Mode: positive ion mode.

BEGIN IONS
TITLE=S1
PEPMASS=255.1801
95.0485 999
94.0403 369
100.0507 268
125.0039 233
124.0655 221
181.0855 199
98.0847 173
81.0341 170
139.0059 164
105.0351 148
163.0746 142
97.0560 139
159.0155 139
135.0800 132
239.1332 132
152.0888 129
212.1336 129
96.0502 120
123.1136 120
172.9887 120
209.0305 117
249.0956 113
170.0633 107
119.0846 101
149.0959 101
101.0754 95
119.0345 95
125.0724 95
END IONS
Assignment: Fragments with one fitting formula: 100.0507 C3H6N3O+, 94.0403 C4H4N3+, 81.0341 C5H5O+. No formula scored well. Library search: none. Retention 288 s.

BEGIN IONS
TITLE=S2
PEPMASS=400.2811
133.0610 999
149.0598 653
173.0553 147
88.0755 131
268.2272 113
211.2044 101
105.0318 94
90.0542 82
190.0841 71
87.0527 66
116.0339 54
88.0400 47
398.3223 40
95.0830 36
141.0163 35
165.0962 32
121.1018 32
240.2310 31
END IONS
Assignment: Likely formula C20H37N3O5 ([M+H]+, ion C20H38N3O5+). (p = 0.70). Retention 283 s.
Peak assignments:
  88.0400 = C3H6NO2+
  88.0755 = C4H10NO+
  116.0339 = C4H6NO3+
  133.0610 = C4H9N2O3+
  149.0598 = C9H9O2+
  173.0553 = C6H9N2O4+
  268.2272 = C16H30NO2+ loss of C4H8N2O3
Chance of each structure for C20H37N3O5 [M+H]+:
  CCCCCCCCCCCCCC(=O)NCC(=O)NC(CC(N)=O)C(=O)O (0.42)
  something else (0.58)

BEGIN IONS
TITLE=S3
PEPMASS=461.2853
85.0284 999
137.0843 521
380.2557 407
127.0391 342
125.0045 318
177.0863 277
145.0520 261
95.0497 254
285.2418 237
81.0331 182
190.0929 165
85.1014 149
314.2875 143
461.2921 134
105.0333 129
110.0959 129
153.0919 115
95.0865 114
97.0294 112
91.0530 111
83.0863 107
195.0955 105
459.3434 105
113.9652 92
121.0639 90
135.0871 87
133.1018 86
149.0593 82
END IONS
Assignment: Fragments with one fitting formula: 153.0919 C9H13O2+, 133.1018 C10H13+, 127.0391 C6H7O3+, 95.0497 C6H7O+, 85.1014 C6H13+, 85.0284 C4H5O2+, 83.0863 C6H11+. No formula scored well. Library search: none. Retention 289 s.

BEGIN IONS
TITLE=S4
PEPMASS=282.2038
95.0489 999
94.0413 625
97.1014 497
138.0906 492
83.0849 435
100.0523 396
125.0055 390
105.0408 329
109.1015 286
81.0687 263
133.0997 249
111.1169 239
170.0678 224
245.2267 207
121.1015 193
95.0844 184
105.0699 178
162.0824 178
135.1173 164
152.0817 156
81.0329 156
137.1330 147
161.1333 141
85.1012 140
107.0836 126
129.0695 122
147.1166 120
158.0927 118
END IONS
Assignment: Fragments with one fitting formula: 111.1169 C8H15+, 97.1014 C7H13+, 85.1012 C6H13+. No formula scored well. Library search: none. Retention 332 s.

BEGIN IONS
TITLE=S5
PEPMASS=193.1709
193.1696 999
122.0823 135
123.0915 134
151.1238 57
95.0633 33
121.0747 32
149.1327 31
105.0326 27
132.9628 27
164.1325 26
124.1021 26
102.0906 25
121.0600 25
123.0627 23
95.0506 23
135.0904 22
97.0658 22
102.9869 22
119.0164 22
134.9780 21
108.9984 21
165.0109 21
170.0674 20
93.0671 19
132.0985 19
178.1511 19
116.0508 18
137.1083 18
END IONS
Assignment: Ion formula probably C12H21N2+. This scan alone may not settle the call. Retention 277 s.

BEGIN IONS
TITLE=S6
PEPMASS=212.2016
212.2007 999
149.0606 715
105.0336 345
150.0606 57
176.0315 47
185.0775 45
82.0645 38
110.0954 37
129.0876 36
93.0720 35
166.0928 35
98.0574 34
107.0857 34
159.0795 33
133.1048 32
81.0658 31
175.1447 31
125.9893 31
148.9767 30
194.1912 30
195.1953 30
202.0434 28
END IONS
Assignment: Ion formula probably C13H26NO+. This scan alone may not settle the call. Retention 320 s.

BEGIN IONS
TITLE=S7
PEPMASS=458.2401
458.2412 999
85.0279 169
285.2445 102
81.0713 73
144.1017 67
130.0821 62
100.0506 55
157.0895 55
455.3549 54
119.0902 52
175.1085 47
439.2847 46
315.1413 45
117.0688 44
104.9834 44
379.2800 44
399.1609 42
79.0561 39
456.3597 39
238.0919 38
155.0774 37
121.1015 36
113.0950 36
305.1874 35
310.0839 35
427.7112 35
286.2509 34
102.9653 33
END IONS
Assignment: Fragments with one fitting formula: 121.1015 C9H13+, 100.0506 C3H6N3O+, 85.0279 C4H5O2+. No formula scored well. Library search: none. Retention 278 s.

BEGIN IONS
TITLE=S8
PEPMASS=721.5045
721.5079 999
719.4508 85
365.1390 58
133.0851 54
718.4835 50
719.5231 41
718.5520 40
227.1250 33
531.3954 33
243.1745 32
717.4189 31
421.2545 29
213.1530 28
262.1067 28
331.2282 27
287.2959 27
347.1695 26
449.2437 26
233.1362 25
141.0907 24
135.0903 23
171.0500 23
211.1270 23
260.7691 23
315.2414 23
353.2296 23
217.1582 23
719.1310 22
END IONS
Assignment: No formula scored well. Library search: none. Retention 404 s.

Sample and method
Sample origin: Homo sapiens
Instrument: maXis
Extract: ethanol extraction
Clinical group: rotavirus vaccine responder
Material: stool
Recent antibiotic use: Never
Title: CMI - UVA Fecal Metabolomics 10.11.2018
